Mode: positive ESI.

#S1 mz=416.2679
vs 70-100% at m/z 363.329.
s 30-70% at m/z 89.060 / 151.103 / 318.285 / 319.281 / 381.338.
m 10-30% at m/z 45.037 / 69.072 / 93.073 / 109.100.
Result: Low-mass fragments fit 89.060 C4H9O2+. Commonly read as 89.060 (polyethylene glycol unit), though other structures fit. tR 7.9 min.

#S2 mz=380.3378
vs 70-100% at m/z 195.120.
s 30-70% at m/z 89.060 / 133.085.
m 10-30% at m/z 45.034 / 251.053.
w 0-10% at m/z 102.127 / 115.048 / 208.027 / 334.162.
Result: Composition C20H46NO5+; not identified further. This scan alone may not settle the call. Much of the strong signal is not assigned to this ion. tR 8.0 min.

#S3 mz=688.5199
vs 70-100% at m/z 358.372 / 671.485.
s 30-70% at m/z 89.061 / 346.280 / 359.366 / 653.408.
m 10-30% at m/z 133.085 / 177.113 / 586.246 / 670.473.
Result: Ion formula probably C34H74NO12+. This scan alone may not settle the call. tR 7.9 min.

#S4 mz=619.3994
vs 70-100% at m/z 437.343 [C30H45O2+].
s 30-70% at m/z 147.044 [C9H7O2+].
m 10-30% at m/z 165.055 [C9H9O3+] / 189.163 [C14H21+] / 203.181 [C15H23+] / 215.178 [C16H23+] / 261.185 [C17H25O2+] / 391.339 [C29H43+] / 409.346 [C29H45O+] / 411.327 [C28H43O2+].
Result: Tentatively 3-O-cis-Coumaroylmaslinic acid, CC1(C)CCC2(C(=O)O)CCC3(C)C(=CCC4C5(C)CC(O)C(OC(=O)C=Cc6ccc(O)cc6)C(C)(C)C5CCC43C)C2C1 or a related isomer (C39H54O6, [M+H]+). (p = 0.52). tR 8.0 min.
Chance of each structure for C39H54O6 [M+H]+: 3-O-cis-Coumaroylmaslinic acid, CC1(C)CCC2(C(=O)O)CCC3(C)C(=CCC4C5(C)CC(O)C(OC(=O)C=Cc6ccc(O)cc6)C(C)(C)C5CCC43C)C2C1 0.17 | CC1CCC2(C(=O)O)CCC3(C)C(=CCC4C5(C)CC(O)C(OC(=O)C=Cc6ccc(O)cc6)C(C)(C)C5CCC43C)C2C1C 0.09 | none of these 0.74

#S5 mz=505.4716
vs 70-100% at m/z 228.234 [C14H30NO+].
m 10-30% at m/z 243.213 [C18H27+] / 261.222 [C18H29O+] / 278.253.
w 0-10% at m/z 81.071 [C6H9+] / 95.087 [C7H11+] / 107.087 [C8H11+] / 109.103 [C8H13+] / 121.101 [C9H13+] / 123.118 [C9H15+].
Result: Ion formula probably C32H61N2O2+. (p = 0.68). tR 8.0 min.
Chance of each structure for C32H57NO2 [M+NH4]+: CCC=CCC=CCC=CCCCCCCCC(=O)NC(=O)CCCCCCCCCCCCC (in silico) 0.20 | none of these 0.80

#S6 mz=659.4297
vs 70-100% at m/z 155.107 [C9H15O2+].
s 30-70% at m/z 109.103 [C8H13+] / 172.134 / 330.174.
m 10-30% at m/z 97.102 [C7H13+] / 107.088 / 125.098 / 135.082 [C9H11O+] / 171.098 / 641.422 [C42H57O5+].
Result: [M+H]+ of C42H58O6; probably Fucoxanthin, CC(=O)OC1CC(C)(C)C(=C=CC(C)=CC=CC(C)=CC=CC=C(C)C=CC=C(C)C(=O)CC23OC2(C)CC(O)CC3(C)C)C(C)(O)C1 or a near isomer. Likely class: Prenol lipids. This scan alone may not settle the call. (p = 0.83). tR 8.0 min.
Chance of each structure for C42H58O6 [M+H]+: Fucoxanthin, CC(=O)OC1CC(C)(C)C(=C=CC(C)=CC=CC(C)=CC=CC=C(C)C=CC=C(C)C(=O)CC23OC2(C)CC(O)CC3(C)C)C(C)(O)C1 0.27 | CC(=O)OC1CC(O)C(=C=C(C)C(C)=CC=CC(C)=CC=CC=C(C)C=CC=C(C)C(=O)CC23OC2(C)CC(O)CC3(C)C)C(C)(C)C1 0.16 | none of these 0.57

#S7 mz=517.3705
vs 70-100% at m/z 517.372 [C26H54NaO8+ precursor].
m 10-30% at m/z 119.086 [C9H11+].
w 0-10% at m/z 91.061 / 95.086 [C7H11+] / 105.070 [C8H9+] / 117.076 / 121.068 / 133.067 / 240.228 / 278.237.
Result: Tentatively Dodecylheptaglycol, CCCCCCCCCCCCOCCOCCOCCOCCOCCOCCOCCO or a related isomer (C26H54O8, [M+Na]+). This ion alone may not settle the call. (p = 0.54). tR 7.9 min.

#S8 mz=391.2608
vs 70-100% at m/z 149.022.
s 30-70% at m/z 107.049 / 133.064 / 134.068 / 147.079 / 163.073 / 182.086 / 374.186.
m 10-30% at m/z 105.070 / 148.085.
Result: Low-mass fragments fit 105.070 C8H9+. tR 7.9 min.

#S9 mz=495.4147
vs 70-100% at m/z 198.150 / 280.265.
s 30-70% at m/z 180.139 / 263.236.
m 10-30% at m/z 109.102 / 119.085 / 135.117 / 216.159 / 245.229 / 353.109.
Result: Ranked ion formulas (unconfirmed): C29H55N2O4+ (75% of fragment height). Low-mass fragments fit 135.117 C10H15+, 109.102 C8H13+. tR 7.9 min.

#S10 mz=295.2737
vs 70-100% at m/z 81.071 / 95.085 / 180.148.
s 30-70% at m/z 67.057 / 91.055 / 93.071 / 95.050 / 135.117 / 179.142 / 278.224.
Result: Low-mass fragments fit 135.117 C10H15+, 95.085 C7H11+, 93.071 C7H9+, 91.055 C7H7+, 81.071 C6H9+. Commonly read as 91.055 (benzyl or tropylium), though other structures fit. tR 8.0 min.

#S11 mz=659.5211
vs 70-100% at m/z 330.172 [C19H24NO4+].
s 30-70% at m/z 107.086 [C8H11+] / 135.080 [C9H11O+] / 155.106 [C9H15O2+].
m 10-30% at m/z 81.071 / 109.066 / 135.117 [C10H15+] / 183.138 [C11H19O2+] / 330.277 / 347.265.
Result: Ion formula probably C36H71N2O8+. This ion alone may not settle the call. (p = 0.67). tR 7.9 min.

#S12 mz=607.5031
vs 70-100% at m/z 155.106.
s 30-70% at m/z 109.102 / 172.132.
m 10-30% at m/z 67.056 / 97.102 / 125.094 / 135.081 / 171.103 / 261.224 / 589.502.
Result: Low-mass fragments fit 109.102 C8H13+, 97.102 C7H13+. tR 8.0 min.

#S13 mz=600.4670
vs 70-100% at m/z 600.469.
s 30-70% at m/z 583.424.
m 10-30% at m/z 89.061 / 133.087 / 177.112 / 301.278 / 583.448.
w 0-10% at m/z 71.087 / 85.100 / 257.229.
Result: Composition C30H66NO10+; not identified further. tR 7.9 min.

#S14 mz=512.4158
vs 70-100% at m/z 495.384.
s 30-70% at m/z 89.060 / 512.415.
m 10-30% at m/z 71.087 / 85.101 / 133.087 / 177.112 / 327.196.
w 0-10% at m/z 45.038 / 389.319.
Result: Composition C26H58NO8+; not identified further. This scan alone may not settle the call. tR 8.0 min.

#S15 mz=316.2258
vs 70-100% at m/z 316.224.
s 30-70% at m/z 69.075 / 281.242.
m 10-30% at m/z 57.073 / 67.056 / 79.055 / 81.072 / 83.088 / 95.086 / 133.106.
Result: Ion formula probably C18H31NNaO2+. This ion alone may not settle the call. Much of the strong signal is not assigned to this ion. tR 7.9 min.

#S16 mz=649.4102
vs 70-100% at m/z 177.055 [C10H9O3+] / 437.344 [C30H45O2+].
s 30-70% at m/z 195.068 / 411.328 [C28H43O2+].
m 10-30% at m/z 189.167 / 203.179 [C15H23+] / 320.256 / 391.335 [C29H43+] / 409.356 / 649.405 [C40H57O7+ precursor].
Result: Ion formula probably C40H57O7+. This scan alone may not settle the call. (p = 0.72). tR 7.9 min.
Chance of each structure for C40H56O7 [M+H]+: Eucalyptolic acid, COc1cc(C=CC(=O)OC2C(O)CC3(C)C(CCC4(C)C3CC=C3C5CC(C)(C)CCC5(C(=O)O)CCC34C)C2(C)C)ccc1O 0.19 | COc1cc(C=CC(=O)OC2C(O)CC3(C)C(CCC4(C)C3CC=C3C5C(C)C(C)CCC5(C(=O)O)CCC34C)C2(C)C)ccc1O 0.09 | COc1ccc(C=CC(=O)OC2C(O)CC3(C)C(CCC4(C)C3CC=C3C5C(C)C(C)CCC5(C(=O)O)CCC34C)C2(C)C)cc1O 0.03 | none of these 0.69

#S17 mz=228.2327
vs 70-100% at m/z 228.231 [C14H30NO+ precursor].
s 30-70% at m/z 88.076 [C4H10NO+].
m 10-30% at m/z 41.042 / 43.058 / 57.071 / 74.061 [C3H8NO+] / 102.092 [C5H12NO+].
w 0-10% at m/z 71.050 [C4H7O+] / 71.087 [C5H11+] / 116.107 [C6H14NO+].
Result: [M+H]+ of C14H29NO; probably Tetradecanamide, CCCCCCCCCCCCCC(N)=O or a near isomer. Likely class: Fatty Acyls. (p = 0.89). tR 8.0 min.
Chance of each structure for C14H29NO [M+H]+: Tetradecanamide, CCCCCCCCCCCCCC(N)=O 0.89 | none of these 0.11

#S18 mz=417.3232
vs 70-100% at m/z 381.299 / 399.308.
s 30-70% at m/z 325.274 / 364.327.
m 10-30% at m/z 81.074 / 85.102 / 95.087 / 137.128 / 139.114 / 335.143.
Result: Ion formula probably C23H45O6+. tR 7.9 min.

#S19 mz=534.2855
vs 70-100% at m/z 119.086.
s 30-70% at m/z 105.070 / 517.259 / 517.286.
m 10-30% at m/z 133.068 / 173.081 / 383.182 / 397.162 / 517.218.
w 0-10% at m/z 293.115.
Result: Ranked ion formulas (unconfirmed): C24H44N3O8S+ (84% of fragment height). Losses from the precursor: NH3 to 517.259. Low-mass fragments fit 119.086 C9H11+, 105.070 C8H9+. tR 7.9 min.

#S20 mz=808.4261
vs 70-100% at m/z 179.071 [C10H11O3+] / 323.128 [C20H19O4+] / 425.196 [C25H29O6+].
s 30-70% at m/z 263.129 [C15H19O4+] / 291.104 [C19H15O3+] / 393.172 [C24H25O5+].
m 10-30% at m/z 161.060 [C10H9O2+] / 199.077 [C13H11O2+] / 301.149 [C11H25O9+] / 527.266 [C30H39O8+].
Result: Likely formula C45H58O12 ([M+NH4]+, ion C45H62NO12+). (p = 0.80). tR 8.0 min.
Chance of each structure for C45H58O12 [M+NH4]+: COc1cc(C(Oc2ccc(C=CCOC(=O)CC(C)C)cc2OC)C(COC(=O)CC(C)C)Oc2ccc(C=CCOC(=O)CC(C)C)cc2OC)ccc1O (in silico) 0.19 | none of these 0.81

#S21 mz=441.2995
vs 70-100% at m/z 167.070 [C9H11O3+] / 441.301 [C28H41O4+ precursor].
s 30-70% at m/z 113.024 [C5H5O3+] / 341.214 [C22H29O3+] / 423.289 [C28H39O3+].
w 0-10% at m/z 145.106 / 223.133 [C13H19O3+] / 240.226 / 385.237 [C24H33O4+] / 395.298 [C27H39O2+].
Result: Tentatively C=C1CCC2C3(C)CC(C=C(C)C)OC3CCC2(C)C1Cc1c(OC)oc(C)c(C)c1=O or a related isomer (C28H40O4, [M+H]+). (p = 0.51). tR 8.0 min.
Chance of each structure: C=C1CCC2C3(C)CC(C=C(C)C)OC3CCC2(C)C1Cc1c(OC)oc(C)c(C)c1=O as [M+H]+ 0.34 | C=C1CCC2C(C)(CC(O)C=C(C)C)C(O)CCC2(C)C1Cc1c(OC)oc(C)c(C)c1=O as [M+H-H2O]+ 0.12 | C=C1CCC2C3(C)CC(C=C(C)C)OC3CCC2(C)C1Cc1c(OC)c(C)c(C)oc1=O as [M+H]+ 0.06 | C=C(C)CC1CC2C(CCC3(C)C(Cc4c(OC)oc(C)c(C)c4=O)C(=C)CCC23C)O1 as [M+H]+ 0.04 | none of these 0.44

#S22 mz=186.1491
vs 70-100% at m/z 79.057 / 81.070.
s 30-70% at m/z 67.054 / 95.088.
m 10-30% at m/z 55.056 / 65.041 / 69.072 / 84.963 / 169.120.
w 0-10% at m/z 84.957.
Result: Composition C10H20NO2+; not identified further. Much of the strong signal is not assigned to this ion. tR 7.9 min.

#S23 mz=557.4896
vs 70-100% at m/z 155.107 [C9H15O2+].
s 30-70% at m/z 109.103 [C8H13+] / 228.231 [C14H30NO+].
m 10-30% at m/z 67.057 / 97.103 / 107.085 [C8H11+] / 125.097 [C8H13O+] / 135.081 [C9H11O+] / 172.136 / 540.418.
Result: Ion formula probably C32H65N2O5+. (p = 0.53). tR 8.0 min.

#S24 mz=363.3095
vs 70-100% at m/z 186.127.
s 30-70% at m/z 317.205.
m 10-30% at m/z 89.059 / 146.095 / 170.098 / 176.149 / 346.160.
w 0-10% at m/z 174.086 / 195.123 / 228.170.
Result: Low-mass fragments fit 89.059 C4H9O2+. tR 8.0 min.

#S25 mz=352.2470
vs 70-100% at m/z 194.115 [C9H17NNaO2+].
s 30-70% at m/z 81.020 [CH5O4+] / 94.028 [C3H5NNaO+] / 150.088 / 165.113 [C7H17O4+].
m 10-30% at m/z 77.042 / 95.085.
w 0-10% at m/z 69.076 / 81.070 [C6H9+] / 108.043 [C4H7NNaO+].
Result: Likely formula C18H35NO4 ([M+Na]+, ion C18H35NNaO4+). (p = 0.74). tR 8.0 min.
Chance of each structure for C18H35NO4 [M+Na]+: CCCCCCCCC1OOC(CCCCCCCC(N)=O)O1 (in silico) 0.19 | none of these 0.81

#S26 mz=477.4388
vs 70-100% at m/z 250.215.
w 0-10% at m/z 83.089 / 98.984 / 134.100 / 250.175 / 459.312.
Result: [2M+Na]+ of C14H29NO; probably Tetradecanamide, CCCCCCCCCCCCCC(N)=O or a near isomer. This ion alone may not settle the call. (p = 0.87). tR 8.0 min.

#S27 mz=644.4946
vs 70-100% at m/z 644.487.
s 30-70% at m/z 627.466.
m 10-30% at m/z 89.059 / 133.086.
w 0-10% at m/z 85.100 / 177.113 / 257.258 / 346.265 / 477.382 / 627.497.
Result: Losses from the precursor: NH3 to 627.466. Low-mass fragments fit 89.059 C4H9O2+. Commonly read as 89.059 (polyethylene glycol unit), though other structures fit. tR 7.9 min.

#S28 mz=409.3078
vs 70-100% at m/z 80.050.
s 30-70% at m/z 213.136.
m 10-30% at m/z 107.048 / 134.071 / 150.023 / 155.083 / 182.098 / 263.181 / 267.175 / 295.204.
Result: Ranked ion formulas (unconfirmed): C20H45N2O4S+ (80% of fragment height). Low-mass fragments fit 80.050 C5H6N+. tR 7.9 min.

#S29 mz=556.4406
vs 70-100% at m/z 539.420 [C28H59O9+] / 556.448 [C28H62NO9+ precursor].
s 30-70% at m/z 89.060 [C4H9O2+].
m 10-30% at m/z 45.037 / 133.086 [C6H13O3+] / 177.115 [C11H15NO+•] / 228.222 / 261.221 [C18H29O+] / 278.236 / 327.204 [C14H31O8+].
Result: Tentatively Octaethylene glycol monododecyl ether, CCCCCCCCCCCCOCCOCCOCCOCCOCCOCCOCCOCCO or a related isomer (C28H58O9, [M+NH4]+). Likely class: Organooxygen compounds. This scan alone may not settle the call. (p = 0.66). tR 8.0 min.
Chance of each structure for C28H58O9 [M+NH4]+: Octaethylene glycol monododecyl ether, CCCCCCCCCCCCOCCOCCOCCOCCOCCOCCOCCOCCO 0.66 | none of these 0.34

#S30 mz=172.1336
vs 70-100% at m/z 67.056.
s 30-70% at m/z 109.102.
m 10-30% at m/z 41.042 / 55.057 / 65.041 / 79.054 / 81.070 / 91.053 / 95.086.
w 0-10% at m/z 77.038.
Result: Composition C9H18NO2+; not identified further. This scan alone may not settle the call. Much of the strong signal is not assigned to this ion. tR 8.0 min.

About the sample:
Source given for the study: unidentified soil organisms
Instrument: TripleTOF 5600
Study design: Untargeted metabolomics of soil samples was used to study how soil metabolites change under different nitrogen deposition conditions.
Material: soil
Method: positive mode, TripleTOF 5600
Dataset: Nitrogen deposition soil samples
Repository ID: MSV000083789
